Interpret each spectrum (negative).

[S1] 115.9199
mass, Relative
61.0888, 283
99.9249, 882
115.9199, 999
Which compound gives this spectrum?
Reads as inorganic or metal-containing ion. A better scan would help confirm this. The spectrum may be mixed. It comes off at 199 s. Energy setting: 57.

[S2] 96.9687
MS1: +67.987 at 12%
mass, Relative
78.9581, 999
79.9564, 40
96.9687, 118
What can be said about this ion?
Best ion formula, uncertain: CH2ClO3-. A better scan would help confirm this. It comes off at 195 s. Energy setting: 57.
Annotated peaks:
96.9687 = precursor
78.9581 = CClO2- (loss of H2O)

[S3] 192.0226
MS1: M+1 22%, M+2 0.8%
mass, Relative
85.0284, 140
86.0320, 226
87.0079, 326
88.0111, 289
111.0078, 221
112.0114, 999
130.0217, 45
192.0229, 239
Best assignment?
Best ion formula, uncertain: C6H7O7-. What was isolated is the M+1 isotope of that ion. It comes off at 192 s. Energy setting: 57.

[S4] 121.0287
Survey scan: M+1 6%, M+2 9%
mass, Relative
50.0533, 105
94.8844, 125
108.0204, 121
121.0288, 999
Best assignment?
Best ion formula, uncertain: C7H5O2-. It comes off at 199 s. Energy setting: 57.

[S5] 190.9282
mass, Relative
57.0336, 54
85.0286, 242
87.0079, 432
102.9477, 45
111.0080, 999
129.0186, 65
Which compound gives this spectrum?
Reads as inorganic or metal-containing ion. A better scan would help confirm this. The spectrum may be mixed. It comes off at 195 s. Energy setting: 57.

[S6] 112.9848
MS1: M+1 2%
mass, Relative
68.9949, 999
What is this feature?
[M-H]- of C2HF3O2, probably Trifluoroacetic acid, O=C(O)C(F)(F)F. It comes off at 188 s. Energy setting: 57.
Ranked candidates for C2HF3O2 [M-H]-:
Trifluoroacetic acid, O=C(O)C(F)(F)F: 81%
something else: 19%
Annotated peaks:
68.9949 = CF3- (loss of CO2)

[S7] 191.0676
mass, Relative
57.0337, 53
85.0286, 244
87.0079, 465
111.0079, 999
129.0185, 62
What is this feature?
Best ion formula, uncertain: C6H11N2O5-. The spectrum may be mixed. It comes off at 182 s. Energy setting: 57.
Annotated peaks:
129.0185 = C5H5O4- (loss of CH6N2O)
111.0079 = C5H3O3- (loss of CH8N2O2)
87.0079 = C3H3O3-
85.0286 = C4H5O2-
57.0337 = C3H5O-

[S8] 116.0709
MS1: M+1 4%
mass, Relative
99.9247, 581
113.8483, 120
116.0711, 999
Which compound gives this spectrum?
The ion is C5H10NO2-. A better scan would help confirm this. It comes off at 198 s. Energy setting: 57.

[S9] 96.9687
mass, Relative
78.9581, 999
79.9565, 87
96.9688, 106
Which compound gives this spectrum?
Best ion formula, uncertain: CH2ClO3-. A better scan would help confirm this. It comes off at 191 s. Energy setting: 57.
Annotated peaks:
96.9688 = precursor
78.9581 = CClO2- (loss of H2O)

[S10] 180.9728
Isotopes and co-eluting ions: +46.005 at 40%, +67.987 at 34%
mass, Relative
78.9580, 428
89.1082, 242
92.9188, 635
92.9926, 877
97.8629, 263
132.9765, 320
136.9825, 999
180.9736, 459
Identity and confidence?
Reads as inorganic or metal-containing ion. A better scan would help confirm this. It comes off at 199 s. Energy setting: 57.

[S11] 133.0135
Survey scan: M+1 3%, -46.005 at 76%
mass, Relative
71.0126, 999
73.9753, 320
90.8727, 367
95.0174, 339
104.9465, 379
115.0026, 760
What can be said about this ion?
The ion is C4H5O5-. A better scan would help confirm this. It comes off at 193 s. Energy setting: 57.
Annotated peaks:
115.0026 = C4H3O4- (loss of H2O)
71.0126 = C3H3O2- (loss of CH2O3)

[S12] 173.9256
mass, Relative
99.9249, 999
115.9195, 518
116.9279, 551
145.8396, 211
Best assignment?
Reads as metal adduct ion. It comes off at 192 s. Energy setting: 57.

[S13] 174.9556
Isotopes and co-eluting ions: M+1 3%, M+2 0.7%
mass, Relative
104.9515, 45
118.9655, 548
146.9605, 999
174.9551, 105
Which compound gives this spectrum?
Reads as inorganic or metal-containing ion. A better scan would help confirm this. It comes off at 198 s. Energy setting: 57.

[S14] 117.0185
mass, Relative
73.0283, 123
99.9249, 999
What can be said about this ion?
Best ion formula, uncertain: C4H5O4-. The spectrum may be mixed. It comes off at 196 s. Energy setting: 57.

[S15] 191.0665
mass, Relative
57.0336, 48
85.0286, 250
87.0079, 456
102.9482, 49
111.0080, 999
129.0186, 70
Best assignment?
Best ion formula, uncertain: C6H11N2O5-. The spectrum may be mixed. It comes off at 195 s. Energy setting: 57.
Annotated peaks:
129.0186 = C5H5O4- (loss of CH6N2O)
111.0080 = C5H3O3- (loss of CH8N2O2)
87.0079 = C3H3O3-
85.0286 = C4H5O2-
57.0336 = C3H5O-

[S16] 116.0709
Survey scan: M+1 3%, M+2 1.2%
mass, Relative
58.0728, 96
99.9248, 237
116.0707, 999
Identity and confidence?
The ion is C5H10NO2-. A better scan would help confirm this. It comes off at 189 s. Energy setting: 57.

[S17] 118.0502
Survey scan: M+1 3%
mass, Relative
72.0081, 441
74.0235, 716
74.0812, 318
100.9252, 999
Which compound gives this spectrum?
The ion is C4H8NO3-. It comes off at 198 s. Energy setting: 57.

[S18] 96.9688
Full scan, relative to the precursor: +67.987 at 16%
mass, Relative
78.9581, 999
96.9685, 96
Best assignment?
Best ion formula, uncertain: CH2ClO3-. A better scan would help confirm this. It comes off at 199 s. Energy setting: 57.
Annotated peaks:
96.9685 = precursor
78.9581 = CClO2- (loss of H2O)

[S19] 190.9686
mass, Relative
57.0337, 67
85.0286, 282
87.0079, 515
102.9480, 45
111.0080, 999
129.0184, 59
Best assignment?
Formula: undetermined. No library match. The spectrum may be mixed. It comes off at 195 s. Energy setting: 57.

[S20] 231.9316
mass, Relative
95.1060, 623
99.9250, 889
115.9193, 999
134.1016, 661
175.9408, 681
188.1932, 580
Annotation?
Reads as inorganic or metal-containing ion. A better scan would help confirm this. It comes off at 187 s. Energy setting: 57.

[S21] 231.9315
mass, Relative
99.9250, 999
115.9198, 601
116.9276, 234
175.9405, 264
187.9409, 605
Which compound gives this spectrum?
Reads as inorganic or metal-containing ion. It comes off at 191 s. Energy setting: 57.

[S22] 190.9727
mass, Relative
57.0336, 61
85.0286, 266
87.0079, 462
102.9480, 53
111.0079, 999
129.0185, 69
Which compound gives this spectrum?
By mass alone: 87.0079 C3H3O3-. Formula: undetermined. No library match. The spectrum may be mixed. It comes off at 197 s. Energy setting: 57.

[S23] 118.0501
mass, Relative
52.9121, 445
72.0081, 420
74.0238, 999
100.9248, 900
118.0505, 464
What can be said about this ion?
C4H8NO3-; most likely C4H9NO3 as [M-H]-. No structure assigned. It comes off at 185 s. Energy setting: 57.
Ranked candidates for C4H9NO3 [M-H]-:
threonine, CC(O)C(N)C(=O)O: 41%
O-methylserine, COCC(N)C(=O)O: 18%
2,3-dihydroxybutanamide, CC(O)C(O)C(N)=O: 6%
N-ethoxy-2-hydroxyacetamide, CCONC(=O)CO: 3%
something else: 32%
Annotated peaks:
118.0505 = precursor
74.0238 = C2H4NO2- (loss of C2H4O)
72.0081 = C2H2NO2- (loss of C2H6O)

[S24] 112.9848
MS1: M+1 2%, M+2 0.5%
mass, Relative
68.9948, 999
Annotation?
Tentatively Trifluoroacetic acid, O=C(O)C(F)(F)F (C2HF3O2, [M-H]-). It comes off at 197 s. Energy setting: 57.
Ranked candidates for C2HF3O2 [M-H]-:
Trifluoroacetic acid, O=C(O)C(F)(F)F: 60%
something else: 40%
Annotated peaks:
68.9948 = CF3- (loss of CO2)

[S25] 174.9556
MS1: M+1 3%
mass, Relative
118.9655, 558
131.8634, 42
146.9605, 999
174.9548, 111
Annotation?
Reads as inorganic or metal-containing ion. A better scan would help confirm this. It comes off at 194 s. Energy setting: 57.

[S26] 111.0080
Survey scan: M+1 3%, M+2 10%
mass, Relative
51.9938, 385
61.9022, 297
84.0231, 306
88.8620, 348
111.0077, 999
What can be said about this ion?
The ion is C5H3O3-. A better scan would help confirm this. It comes off at 198 s. Energy setting: 57.

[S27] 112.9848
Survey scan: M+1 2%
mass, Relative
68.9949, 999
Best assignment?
C2F3O2-; most likely C2HF3O2 as [M-H]-. No structure assigned. A better scan would help confirm this. It comes off at 193 s. Energy setting: 57.
Ranked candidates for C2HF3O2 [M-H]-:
Trifluoroacetic acid, O=C(O)C(F)(F)F: 44%
2,2-difluoro-2-hydroxyacetyl fluoride, O=C(F)C(O)(F)F: 5%
3,3,4-trifluorodioxetane, FC1OOC1(F)F: 3%
something else: 48%
Annotated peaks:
68.9949 = CF3- (loss of CO2)

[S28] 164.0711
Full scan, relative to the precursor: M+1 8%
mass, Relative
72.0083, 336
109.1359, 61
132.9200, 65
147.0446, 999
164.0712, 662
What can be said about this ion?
C9H10NO2-; most likely C9H11NO2 as [M-H]-. No structure assigned. It comes off at 185 s. Energy setting: 57.
Ranked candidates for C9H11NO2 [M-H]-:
Phenylalanine, NC(Cc1ccccc1)C(=O)O: 10%
something else: 90%
Annotated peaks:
164.0712 = precursor
147.0446 = C9H7O2- (loss of NH3)
72.0083 = C2H2NO2- (loss of C7H8)

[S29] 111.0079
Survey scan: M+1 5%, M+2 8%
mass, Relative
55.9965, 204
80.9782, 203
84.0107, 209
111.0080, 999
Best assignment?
Best ion formula, uncertain: C5H3O3-. It comes off at 193 s. Energy setting: 57.

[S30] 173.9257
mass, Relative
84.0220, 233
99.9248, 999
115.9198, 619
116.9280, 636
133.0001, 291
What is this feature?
Reads as metal adduct ion. It comes off at 196 s. Energy setting: 57.

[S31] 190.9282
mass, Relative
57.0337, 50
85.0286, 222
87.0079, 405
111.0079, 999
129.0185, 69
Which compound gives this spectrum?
Reads as inorganic or metal-containing ion. A better scan would help confirm this. The spectrum may be mixed. It comes off at 186 s. Energy setting: 57.

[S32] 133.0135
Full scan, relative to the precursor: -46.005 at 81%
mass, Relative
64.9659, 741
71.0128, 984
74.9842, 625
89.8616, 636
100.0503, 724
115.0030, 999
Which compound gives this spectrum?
Best ion formula, uncertain: C4H5O5-. It comes off at 197 s. Energy setting: 57.

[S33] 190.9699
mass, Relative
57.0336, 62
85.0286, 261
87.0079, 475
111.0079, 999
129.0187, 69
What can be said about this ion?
Formula: undetermined. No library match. The spectrum may be mixed. It comes off at 186 s. Energy setting: 57.

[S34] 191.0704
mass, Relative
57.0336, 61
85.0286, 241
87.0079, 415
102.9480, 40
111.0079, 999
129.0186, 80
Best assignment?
Ranked ion formulas (unconfirmed): C11H11O3-, score 0.90. If right, neutral C11H12O3, [M-H]-. Assuming C11H11O3-: main product ions: 111.0079 C5H3O3-, 87.0079 C3H3O3-, 85.0286 C4H5O2-, 57.0336 C3H5O-. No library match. The spectrum may be mixed. It comes off at 193 s. Energy setting: 57.

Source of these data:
Acquired on: Thermo Q Exactive HF hybrid Orbitrap
Preparation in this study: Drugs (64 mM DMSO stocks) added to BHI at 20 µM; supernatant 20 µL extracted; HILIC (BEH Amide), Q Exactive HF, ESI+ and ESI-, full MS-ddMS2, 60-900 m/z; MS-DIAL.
Sample metadata: dose: 20 µM; material: bacterial growth medium; medium: Brain Heart Infusion; run type: medium control; sample source: bacterial growth media
Data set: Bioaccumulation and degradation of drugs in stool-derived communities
